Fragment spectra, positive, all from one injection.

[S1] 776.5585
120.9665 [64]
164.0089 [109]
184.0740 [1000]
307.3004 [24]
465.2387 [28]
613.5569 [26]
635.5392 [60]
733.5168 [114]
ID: Ion formula probably C43H80NNaO7P+. Class: Glycerophospholipids. Another ion of the same compound would help confirm this. (p = 0.85). Eluted at 22.7 min.
Annotated peaks: 164.0089 C2H8NNaO4P+; 635.5392 C41H72NaO3+; 733.5168 C41H75NaO7P+

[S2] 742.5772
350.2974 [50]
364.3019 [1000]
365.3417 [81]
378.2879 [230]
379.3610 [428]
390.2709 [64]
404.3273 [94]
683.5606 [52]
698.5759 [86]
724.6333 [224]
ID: Ion formula probably C42H81NO7P+. (p = 0.61). Eluted at 22.8 min.
Annotated peaks: 364.3019 C26H38N+; 365.3417 C24H45O2+

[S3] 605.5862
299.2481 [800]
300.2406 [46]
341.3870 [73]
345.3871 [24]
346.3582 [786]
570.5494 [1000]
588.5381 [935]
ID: Likely inorganic or metal-containing ion. A better scan would help confirm this. (p = 0.78). Eluted at 22.8 min.

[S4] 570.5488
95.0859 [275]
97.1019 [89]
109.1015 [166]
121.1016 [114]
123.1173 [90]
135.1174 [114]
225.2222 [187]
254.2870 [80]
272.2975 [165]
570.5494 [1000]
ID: By mass alone: 135.1174 C10H15+, 123.1173 C9H15+, 121.1016 C9H13+, 109.1015 C8H13+, 97.1019 C7H13+, 95.0859 C7H11+. Tentative formulas, best first: C35H72NO4+, score 0.28. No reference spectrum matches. Eluted at 22.8 min.

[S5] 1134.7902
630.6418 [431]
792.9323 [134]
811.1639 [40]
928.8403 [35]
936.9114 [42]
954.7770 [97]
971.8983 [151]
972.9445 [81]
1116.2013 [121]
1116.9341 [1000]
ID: Ion formula probably C60H112NO18+. A better scan would help confirm this. Eluted at 22.9 min.

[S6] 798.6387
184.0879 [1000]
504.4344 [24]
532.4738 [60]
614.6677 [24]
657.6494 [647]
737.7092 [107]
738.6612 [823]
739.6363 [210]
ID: The ion is C46H89NO7P+. A better scan would help confirm this. (p = 0.90). Eluted at 22.9 min.
Annotated peaks: 184.0879 C13H12O+•; 532.4738 C34H62NO3+; 739.6363 C45H88O5P+

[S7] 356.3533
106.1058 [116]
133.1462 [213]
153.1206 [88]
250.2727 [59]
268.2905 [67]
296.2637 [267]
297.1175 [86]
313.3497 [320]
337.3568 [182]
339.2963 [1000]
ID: Ion formula probably C22H46NO2+. Much of the strong signal is not assigned to this ion. Eluted at 22.9 min.

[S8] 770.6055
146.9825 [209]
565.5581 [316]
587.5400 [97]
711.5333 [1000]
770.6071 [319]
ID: C42H86NNaO7P+; most likely C42H86NO7P as [M+Na]+. No structure assigned. Class: Glycerophospholipids. (p = 0.87). Eluted at 23.0 min.
Annotated peaks: 146.9825 C2H5NaO4P+; 565.5581 C37H73O3+; 711.5333 C39H77NaO7P+; 770.6071 precursor

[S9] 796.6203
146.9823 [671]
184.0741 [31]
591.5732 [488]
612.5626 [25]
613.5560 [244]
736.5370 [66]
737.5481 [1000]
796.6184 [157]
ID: Ion formula probably C44H88NNaO7P+. Class: Glycerophospholipids. (p = 0.80). Eluted at 23.0 min.
Annotated peaks: 146.9823 C2H5NaO4P+; 591.5732 C39H75O3+; 737.5481 C41H79NaO7P+; 796.6184 precursor

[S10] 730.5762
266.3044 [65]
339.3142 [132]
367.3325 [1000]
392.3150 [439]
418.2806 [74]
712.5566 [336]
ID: Ion formula probably C41H81NO7P+. A better scan would help confirm this. Eluted at 23.0 min.

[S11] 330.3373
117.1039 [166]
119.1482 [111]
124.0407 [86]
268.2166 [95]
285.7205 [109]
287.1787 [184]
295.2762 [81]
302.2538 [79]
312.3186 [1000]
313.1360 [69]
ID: Ion formula probably C20H44NO2+. Much of the strong signal is not assigned to this ion. Eluted at 23.1 min.

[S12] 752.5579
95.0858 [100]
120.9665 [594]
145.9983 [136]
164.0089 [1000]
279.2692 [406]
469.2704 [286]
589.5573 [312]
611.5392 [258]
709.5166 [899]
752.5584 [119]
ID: C41H80NNaO7P+; most likely C41H80NO7P as [M+Na]+. No structure assigned. Class: Glycerophospholipids. A better scan would help confirm this. (p = 0.85). Eluted at 23.1 min.
Annotated peaks: 95.0858 C7H11+; 145.9983 C2H6NNaO3P+; 164.0089 C2H8NNaO4P+; 279.2692 C19H35O+; 469.2704 C23H43NaO6P+; 589.5573 C39H73O3+; 611.5392 C39H72NaO3+; 709.5166 C39H75NaO7P+; 752.5584 precursor

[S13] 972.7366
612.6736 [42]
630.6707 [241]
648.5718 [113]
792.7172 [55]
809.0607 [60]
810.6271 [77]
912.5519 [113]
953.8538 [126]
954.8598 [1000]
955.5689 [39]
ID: Ion formula probably C54H102NO13+. A better scan would help confirm this. Eluted at 23.2 min.

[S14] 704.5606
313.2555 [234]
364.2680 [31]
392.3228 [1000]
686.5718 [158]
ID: The ion is C39H79NO7P+. A better scan would help confirm this. Eluted at 23.2 min.

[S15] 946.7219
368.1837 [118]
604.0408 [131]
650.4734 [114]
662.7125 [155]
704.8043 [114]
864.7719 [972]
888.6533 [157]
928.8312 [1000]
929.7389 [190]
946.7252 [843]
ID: Ion formula probably C52H100NO13+. A better scan would help confirm this. Much of the strong signal is not assigned to this ion. Eluted at 23.3 min.

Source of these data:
Species: Homo sapiens
Acquired on: LTQ Orbitrap Velos
Run details: strain: HEK293T; material: cells; time: 48 h
Dataset: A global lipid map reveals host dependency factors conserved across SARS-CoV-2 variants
